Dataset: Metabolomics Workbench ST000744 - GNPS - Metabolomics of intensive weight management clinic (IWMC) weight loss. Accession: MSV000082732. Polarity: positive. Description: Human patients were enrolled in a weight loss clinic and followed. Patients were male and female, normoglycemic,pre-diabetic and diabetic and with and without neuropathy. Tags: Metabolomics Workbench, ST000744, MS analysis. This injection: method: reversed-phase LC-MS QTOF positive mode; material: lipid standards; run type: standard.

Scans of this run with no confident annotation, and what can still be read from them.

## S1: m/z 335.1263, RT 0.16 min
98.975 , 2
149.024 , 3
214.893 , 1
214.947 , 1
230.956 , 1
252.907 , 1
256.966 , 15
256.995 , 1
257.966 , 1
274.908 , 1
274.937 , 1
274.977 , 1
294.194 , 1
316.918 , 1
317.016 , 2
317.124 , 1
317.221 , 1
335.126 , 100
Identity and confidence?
Best ion formula, uncertain: C19H20NaO4+.

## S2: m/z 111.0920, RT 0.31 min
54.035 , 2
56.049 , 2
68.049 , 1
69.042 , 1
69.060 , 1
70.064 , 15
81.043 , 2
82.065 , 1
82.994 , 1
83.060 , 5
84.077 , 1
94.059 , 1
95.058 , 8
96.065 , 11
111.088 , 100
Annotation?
Neutral losses: C2H4 to 83.060. Small ions: 83.060 C4H7N2+, 82.065 C5H8N+, 70.064 C4H8N+, 56.049 C3H6N+, 54.035 C3H4N+. Possible markers: 70.064 (proline immonium).

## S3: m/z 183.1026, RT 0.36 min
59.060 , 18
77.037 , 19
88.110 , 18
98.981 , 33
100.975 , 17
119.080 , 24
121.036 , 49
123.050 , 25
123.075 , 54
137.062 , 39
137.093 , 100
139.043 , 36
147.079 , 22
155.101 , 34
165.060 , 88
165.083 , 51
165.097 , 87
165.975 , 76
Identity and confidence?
No confident match or formula.

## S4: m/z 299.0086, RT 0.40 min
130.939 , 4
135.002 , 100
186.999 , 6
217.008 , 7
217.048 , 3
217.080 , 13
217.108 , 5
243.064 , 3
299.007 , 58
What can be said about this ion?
Tentative formulas, best first: C13H7F3O3P+ (51% of fragment height).

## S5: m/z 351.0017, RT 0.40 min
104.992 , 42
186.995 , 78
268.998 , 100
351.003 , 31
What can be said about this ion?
Probably not a sample metabolite as such: salt cluster ion, C8H12O8Na5+. (p = 0.88)

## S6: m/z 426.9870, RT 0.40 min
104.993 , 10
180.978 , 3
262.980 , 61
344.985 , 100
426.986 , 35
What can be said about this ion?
Reads as inorganic or metal-containing ion. (p = 0.80)

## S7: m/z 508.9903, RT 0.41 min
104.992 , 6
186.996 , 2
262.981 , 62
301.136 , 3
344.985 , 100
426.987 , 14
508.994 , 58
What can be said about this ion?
Reads as inorganic or metal-containing ion. (p = 0.80)

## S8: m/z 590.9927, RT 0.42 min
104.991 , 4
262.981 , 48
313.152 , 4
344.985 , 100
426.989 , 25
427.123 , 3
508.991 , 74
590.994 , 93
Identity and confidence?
Reads as inorganic or metal-containing ion. (p = 0.80)

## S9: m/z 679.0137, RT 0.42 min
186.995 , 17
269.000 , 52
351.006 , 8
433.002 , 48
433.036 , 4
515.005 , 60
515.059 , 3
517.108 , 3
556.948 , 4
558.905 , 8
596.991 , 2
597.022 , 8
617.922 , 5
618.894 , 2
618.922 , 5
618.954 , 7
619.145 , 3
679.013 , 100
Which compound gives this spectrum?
Probably not a sample metabolite as such: salt cluster ion, C16H24O16Na9+. (p = 0.87)

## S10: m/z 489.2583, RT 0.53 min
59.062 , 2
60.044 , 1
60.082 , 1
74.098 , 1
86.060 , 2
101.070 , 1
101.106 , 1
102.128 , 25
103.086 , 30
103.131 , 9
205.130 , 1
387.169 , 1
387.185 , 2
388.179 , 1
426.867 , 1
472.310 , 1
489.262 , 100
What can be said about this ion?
Small ions: 103.086 C4H11N2O+, 102.128 C6H16N+, 86.060 C4H8NO+.

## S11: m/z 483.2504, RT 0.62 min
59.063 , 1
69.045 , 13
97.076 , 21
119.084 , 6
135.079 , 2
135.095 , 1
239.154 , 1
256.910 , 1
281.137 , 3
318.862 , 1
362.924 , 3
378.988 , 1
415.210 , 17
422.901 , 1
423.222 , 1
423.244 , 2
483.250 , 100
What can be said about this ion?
Small ions: 97.076 C5H9N2+, 69.045 C3H5N2+.

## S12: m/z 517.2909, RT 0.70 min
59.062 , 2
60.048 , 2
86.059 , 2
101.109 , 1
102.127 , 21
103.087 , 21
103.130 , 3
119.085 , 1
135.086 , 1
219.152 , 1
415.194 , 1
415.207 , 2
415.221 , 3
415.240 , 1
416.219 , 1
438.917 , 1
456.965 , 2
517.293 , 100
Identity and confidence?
Small ions: 103.087 C4H11N2O+, 102.127 C6H16N+, 86.059 C4H8NO+.

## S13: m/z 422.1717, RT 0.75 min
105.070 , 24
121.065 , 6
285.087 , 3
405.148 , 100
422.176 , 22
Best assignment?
Small ions: 105.070 C8H9+. Tentative formulas, best first: C21H29NO6P+ (87% of fragment height).

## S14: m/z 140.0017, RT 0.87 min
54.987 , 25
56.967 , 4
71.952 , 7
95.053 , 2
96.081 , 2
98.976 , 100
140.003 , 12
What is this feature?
Reads as inorganic or metal-containing ion. (p = 0.80)

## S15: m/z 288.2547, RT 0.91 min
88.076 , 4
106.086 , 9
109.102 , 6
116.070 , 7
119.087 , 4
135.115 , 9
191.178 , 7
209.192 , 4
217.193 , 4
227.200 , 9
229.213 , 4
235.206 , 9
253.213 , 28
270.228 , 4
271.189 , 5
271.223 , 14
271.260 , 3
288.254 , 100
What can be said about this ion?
Small ions: 88.076 C4H10NO+.

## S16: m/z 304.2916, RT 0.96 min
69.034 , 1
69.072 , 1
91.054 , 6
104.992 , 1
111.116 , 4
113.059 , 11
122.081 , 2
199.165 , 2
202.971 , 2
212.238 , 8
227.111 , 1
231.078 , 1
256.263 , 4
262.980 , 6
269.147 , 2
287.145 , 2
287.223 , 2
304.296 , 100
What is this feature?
Small ions: 91.054 C7H7+, 69.034 C4H5O+. Possible markers: 91.054 (benzyl or tropylium).

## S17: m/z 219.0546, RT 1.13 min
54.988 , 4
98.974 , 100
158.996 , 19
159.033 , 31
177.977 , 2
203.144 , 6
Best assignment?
Reads as metal adduct ion. (p = 0.60)

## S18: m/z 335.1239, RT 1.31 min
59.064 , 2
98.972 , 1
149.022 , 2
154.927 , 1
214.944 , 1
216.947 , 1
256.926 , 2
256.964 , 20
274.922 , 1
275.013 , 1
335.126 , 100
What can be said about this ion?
Composition C19H20NaO4+; not identified further. Another ion of the same compound would help confirm this.

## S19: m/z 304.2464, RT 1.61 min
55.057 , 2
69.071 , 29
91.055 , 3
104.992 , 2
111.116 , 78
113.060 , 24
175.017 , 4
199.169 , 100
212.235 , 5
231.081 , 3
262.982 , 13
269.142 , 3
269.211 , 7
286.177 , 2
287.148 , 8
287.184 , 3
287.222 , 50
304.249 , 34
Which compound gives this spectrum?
[M+NH4]+ of C16H30O4, probably 2,2,4-Trimethyl-1,3-pentadienol diisobutyrate, CC(C)C(=O)OCC(C)(C)C(OC(=O)C(C)C)C(C)C. (p = 0.86).
Annotated peaks: 111.116 = C8H15+; 113.060 = C6H9O2+; 199.169 = C12H23O2+; 269.211 = C16H29O3+; 287.222 = C16H31O4+; 304.249 = precursor
Chance of each structure for C16H30O4 [M+NH4]+: 2,2,4-Trimethyl-1,3-pentadienol diisobutyrate, CC(C)C(=O)OCC(C)(C)C(OC(=O)C(C)C)C(C)C (86%); not listed (14%)

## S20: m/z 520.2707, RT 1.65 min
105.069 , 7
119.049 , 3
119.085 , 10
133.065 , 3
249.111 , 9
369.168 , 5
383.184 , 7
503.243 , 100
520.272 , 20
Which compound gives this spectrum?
Best ion formula, uncertain: C31H38NO6+. (p = 0.58).
Annotated peaks: 105.069 = C8H9+; 119.085 = C9H11+; 249.111 = C14H17O4+; 369.168 = C22H25O5+; 383.184 = C23H27O5+; 503.243 = C31H35O6+; 520.272 = precursor

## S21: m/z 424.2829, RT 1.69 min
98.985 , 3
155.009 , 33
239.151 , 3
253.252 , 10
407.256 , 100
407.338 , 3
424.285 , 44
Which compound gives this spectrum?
Neutral losses: NH3 to 407.256. Tentative formulas, best first: C20H43NO6P+ (81% of fragment height); C25H39NNaO3+ (83% of fragment height). If C20H43NO6P+: main product ions: 407.256 C20H40O6P+, 253.252 C17H33O+, 155.009 C3H8O5P+.

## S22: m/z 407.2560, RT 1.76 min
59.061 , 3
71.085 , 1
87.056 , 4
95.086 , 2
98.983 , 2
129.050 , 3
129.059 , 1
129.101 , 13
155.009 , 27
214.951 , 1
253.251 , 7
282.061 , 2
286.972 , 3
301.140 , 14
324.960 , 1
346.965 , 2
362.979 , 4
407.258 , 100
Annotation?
Small ions: 95.086 C7H11+, 87.056 C3H7N2O+, 71.085 C5H11+, 59.061 C2H7N2+.

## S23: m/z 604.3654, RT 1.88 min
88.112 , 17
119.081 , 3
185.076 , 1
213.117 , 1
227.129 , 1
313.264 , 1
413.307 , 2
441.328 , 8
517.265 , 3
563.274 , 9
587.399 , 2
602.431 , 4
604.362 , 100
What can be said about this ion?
Small ions: 119.081 C4H11N2O2+, 88.112 C5H14N+.

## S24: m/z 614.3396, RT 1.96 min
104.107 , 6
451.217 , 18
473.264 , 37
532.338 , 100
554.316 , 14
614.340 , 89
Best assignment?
Neutral losses: C2H4O2 to 554.316. Small ions: 104.107 C5H14NO+.

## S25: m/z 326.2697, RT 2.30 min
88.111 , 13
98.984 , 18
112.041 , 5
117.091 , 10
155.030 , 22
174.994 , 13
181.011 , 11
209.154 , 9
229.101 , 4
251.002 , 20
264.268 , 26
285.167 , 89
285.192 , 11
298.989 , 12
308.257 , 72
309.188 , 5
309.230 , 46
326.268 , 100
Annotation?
Neutral losses: H2O to 308.257. Small ions: 88.111 C5H14N+.
